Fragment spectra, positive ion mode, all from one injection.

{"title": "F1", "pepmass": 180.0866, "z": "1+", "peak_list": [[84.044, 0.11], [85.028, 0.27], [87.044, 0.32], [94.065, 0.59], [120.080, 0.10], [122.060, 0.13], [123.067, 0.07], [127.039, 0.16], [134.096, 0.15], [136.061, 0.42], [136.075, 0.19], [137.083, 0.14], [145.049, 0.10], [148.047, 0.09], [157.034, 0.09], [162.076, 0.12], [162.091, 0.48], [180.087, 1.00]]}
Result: Composition C6H14NO5+; not identified further. This scan alone may not settle the call. RT 22 s.

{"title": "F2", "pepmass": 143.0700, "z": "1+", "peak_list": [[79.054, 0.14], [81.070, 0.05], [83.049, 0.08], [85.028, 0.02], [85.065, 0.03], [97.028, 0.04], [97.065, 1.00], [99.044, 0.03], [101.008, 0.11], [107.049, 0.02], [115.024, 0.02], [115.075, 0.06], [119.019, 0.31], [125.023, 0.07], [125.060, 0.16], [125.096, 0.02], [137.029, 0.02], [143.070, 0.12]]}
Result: Likely formula C7H10O3 ([M+H]+, ion C7H11O3+). (p = 0.71). RT 26 s.
Peak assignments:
  m/z 79.054 C6H7+ loss of CH2O2 + H2O
  m/z 81.070 C6H9+ loss of CH2O3
  m/z 83.049 C5H7O+ loss of C2H4O2
  m/z 97.028 C5H5O2+ loss of C2H6O
  m/z 97.065 C6H9O+ loss of CH2O2
  m/z 115.075 C6H11O2+ loss of CO
  m/z 125.060 C7H9O2+ loss of H2O
  m/z 143.070 precursor

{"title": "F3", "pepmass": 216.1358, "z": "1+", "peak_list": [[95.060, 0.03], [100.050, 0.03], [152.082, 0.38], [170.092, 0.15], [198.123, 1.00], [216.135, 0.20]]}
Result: Low-mass fragments fit 170.092 C7H12N3O2+. RT 26 s.

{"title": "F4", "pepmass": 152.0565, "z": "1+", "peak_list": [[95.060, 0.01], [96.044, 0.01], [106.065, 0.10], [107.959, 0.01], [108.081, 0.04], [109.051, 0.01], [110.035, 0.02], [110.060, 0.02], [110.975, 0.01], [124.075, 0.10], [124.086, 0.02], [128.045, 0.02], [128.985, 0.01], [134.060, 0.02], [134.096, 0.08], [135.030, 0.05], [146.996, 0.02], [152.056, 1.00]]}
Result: Composition C5H6N5O+; not identified further. RT 28 s.

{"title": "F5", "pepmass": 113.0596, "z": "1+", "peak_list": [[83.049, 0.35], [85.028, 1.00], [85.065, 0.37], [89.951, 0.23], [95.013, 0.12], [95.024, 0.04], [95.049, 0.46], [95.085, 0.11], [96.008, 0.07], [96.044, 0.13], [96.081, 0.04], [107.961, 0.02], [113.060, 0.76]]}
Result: Likely formula C6H8O2 ([M+H]+, ion C6H9O2+). (p = 0.86). RT 28 s.
Peak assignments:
  m/z 83.049 C5H7O+ loss of CH2O
  m/z 85.028 C4H5O2+ loss of C2H4
  m/z 85.065 C5H9O+ loss of CO
  m/z 95.049 C6H7O+ loss of H2O
  m/z 113.060 precursor
Ranked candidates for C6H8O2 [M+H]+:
  3-Methyl-1,2-cyclopentanedione, CC1CCC(=O)C1=O: 0.12
  4-methyl-2-oxopent-3-enal, CC(C)=CC(=O)C=O: 0.06
  2-methylpent-2-enedial, CC(C=O)=CCC=O: 0.03
  none of these: 0.79

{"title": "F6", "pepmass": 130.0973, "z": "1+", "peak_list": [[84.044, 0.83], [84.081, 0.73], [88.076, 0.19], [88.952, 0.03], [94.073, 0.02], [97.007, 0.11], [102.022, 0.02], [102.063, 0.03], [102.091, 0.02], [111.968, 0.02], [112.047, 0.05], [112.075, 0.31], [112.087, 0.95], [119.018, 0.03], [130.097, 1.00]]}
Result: Likely formula C5H11N3O ([M+H]+, ion C5H12N3O+). (p = 0.77). RT 28 s.
Peak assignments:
  m/z 84.044 C4H6NO+ loss of CH6N2
  m/z 88.076 C4H10NO+ loss of CH2N2
  m/z 112.087 C5H10N3+ loss of H2O
  m/z 130.097 precursor

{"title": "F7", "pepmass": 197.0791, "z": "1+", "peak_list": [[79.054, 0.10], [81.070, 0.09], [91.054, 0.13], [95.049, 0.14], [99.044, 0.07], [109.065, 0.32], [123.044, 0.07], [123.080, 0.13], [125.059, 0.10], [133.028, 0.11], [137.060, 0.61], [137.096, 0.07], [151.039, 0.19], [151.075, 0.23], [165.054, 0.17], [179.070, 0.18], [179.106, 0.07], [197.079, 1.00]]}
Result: Likely formula C8H14O4 ([M+Na]+, ion C8H14NaO4+). This ion alone may not settle the call. (p = 0.74). RT 29 s.
Peak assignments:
  m/z 79.054 C6H7+
  m/z 81.070 C6H9+
  m/z 91.054 C7H7+
  m/z 95.049 C6H7O+
  m/z 99.044 C5H7O2+ loss of C3H7NaO2
  m/z 109.065 C7H9O+ loss of CH5NaO3
  m/z 123.044 C7H7O2+ loss of CH7NaO2
  m/z 125.059 C7H9O2+ loss of CH5NaO2
  m/z 137.060 C8H9O2+ loss of H5NaO2
  m/z 197.079 precursor

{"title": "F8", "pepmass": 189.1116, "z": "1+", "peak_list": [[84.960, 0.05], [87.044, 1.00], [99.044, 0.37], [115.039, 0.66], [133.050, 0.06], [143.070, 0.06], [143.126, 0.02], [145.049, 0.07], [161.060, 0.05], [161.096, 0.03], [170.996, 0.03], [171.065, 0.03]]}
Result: Likely formula C9H16O4 ([M+H]+, ion C9H17O4+). (p = 0.78). RT 30 s.
Peak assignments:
  m/z 87.044 C4H7O2+
  m/z 99.044 C5H7O2+ loss of C4H10O2
  m/z 115.039 C5H7O3+ loss of C4H10O
  m/z 133.050 C5H9O4+ loss of C4H8
  m/z 143.070 C7H11O3+ loss of C2H6O
  m/z 145.049 C6H9O4+ loss of C3H8
Ranked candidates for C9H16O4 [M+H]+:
  Diethyl glutarate, CCOC(=O)CCCC(=O)OCC: 0.18
  5-butoxy-5-oxopentanoic acid, CCCCOC(=O)CCCC(=O)O: 0.04
  none of these: 0.78

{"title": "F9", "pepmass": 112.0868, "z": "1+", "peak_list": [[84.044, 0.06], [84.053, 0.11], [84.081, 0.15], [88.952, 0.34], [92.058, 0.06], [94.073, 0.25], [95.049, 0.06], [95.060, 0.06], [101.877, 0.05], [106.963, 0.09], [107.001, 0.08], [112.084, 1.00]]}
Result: Neutral losses: NH3 to 95.060. Low-mass fragments fit 95.060 C5H7N2+, 84.081 C5H10N+. Commonly read as 84.081 (lysine or pipecolate immonium), though other structures fit. RT 30 s.

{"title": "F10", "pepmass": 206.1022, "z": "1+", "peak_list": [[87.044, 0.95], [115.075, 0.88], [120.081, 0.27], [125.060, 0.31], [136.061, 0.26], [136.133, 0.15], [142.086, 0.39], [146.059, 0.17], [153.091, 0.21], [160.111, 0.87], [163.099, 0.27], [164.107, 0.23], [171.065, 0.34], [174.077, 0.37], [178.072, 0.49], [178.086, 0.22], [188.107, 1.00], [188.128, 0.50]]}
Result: Composition C8H16NO5+; not identified further. This scan alone may not settle the call. RT 31 s.

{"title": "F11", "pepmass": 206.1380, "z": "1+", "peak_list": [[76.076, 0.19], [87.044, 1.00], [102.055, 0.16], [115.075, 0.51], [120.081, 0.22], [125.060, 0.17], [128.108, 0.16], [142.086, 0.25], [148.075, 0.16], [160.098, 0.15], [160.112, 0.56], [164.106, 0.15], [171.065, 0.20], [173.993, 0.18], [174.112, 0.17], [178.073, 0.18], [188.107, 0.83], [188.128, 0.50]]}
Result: Likely Dexpanthenol, CC(C)(CO)C(O)C(=O)NCCCO (C9H19NO4, [M+H]+). (p = 0.77). RT 33 s.
Peak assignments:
  m/z 76.076 C3H10NO+
  m/z 87.044 C4H7O2+
  m/z 102.055 C4H8NO2+ (*C(=O)NCCCO)
  m/z 115.075 C6H11O2+ loss of C3H9NO2
  m/z 120.081 C8H10N+ loss of CH10O4
  m/z 125.060 C7H9O2+ loss of C2H11NO2
  m/z 142.086 C7H12NO2+ loss of C2H8O2
  m/z 174.112 C8H16NO3+ loss of CH4O
  m/z 188.128 C9H18NO3+ loss of H2O
Ranked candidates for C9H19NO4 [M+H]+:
  Dexpanthenol, CC(C)(CO)C(O)C(=O)NCCCO: 0.77
  none of these: 0.23

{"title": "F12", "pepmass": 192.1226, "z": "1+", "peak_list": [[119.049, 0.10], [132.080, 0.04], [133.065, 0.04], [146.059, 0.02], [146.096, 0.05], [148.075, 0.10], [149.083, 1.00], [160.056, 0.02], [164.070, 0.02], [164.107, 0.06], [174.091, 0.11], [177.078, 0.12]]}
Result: Composition C8H18NO4+; not identified further. This scan alone may not settle the call. RT 33 s.

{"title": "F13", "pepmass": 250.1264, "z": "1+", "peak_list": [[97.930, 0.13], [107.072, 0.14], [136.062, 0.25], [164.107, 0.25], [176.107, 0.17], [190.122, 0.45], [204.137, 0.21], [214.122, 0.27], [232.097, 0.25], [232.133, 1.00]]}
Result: Low-mass fragments fit 164.107 C10H14NO+. RT 34 s.

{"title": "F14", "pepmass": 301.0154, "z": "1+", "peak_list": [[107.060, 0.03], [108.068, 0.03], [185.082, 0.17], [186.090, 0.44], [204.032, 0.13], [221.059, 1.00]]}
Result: Candidate ion formulas, none certain: C10H10ClN4O3S+, score 0.36. Neutral losses: SO3 to 221.059. RT 36 s.

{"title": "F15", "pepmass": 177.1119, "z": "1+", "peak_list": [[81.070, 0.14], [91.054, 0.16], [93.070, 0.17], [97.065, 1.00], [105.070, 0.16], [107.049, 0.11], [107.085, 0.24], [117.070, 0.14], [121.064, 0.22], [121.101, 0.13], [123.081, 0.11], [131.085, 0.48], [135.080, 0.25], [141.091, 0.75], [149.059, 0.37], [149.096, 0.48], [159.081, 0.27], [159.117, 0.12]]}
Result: Likely formula C8H16O4 ([M+H]+, ion C8H17O4+). RT 37 s.

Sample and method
MS platform: Q Exactive
Run details: run type: blank
Data set: Homechem LCMS data
Accession: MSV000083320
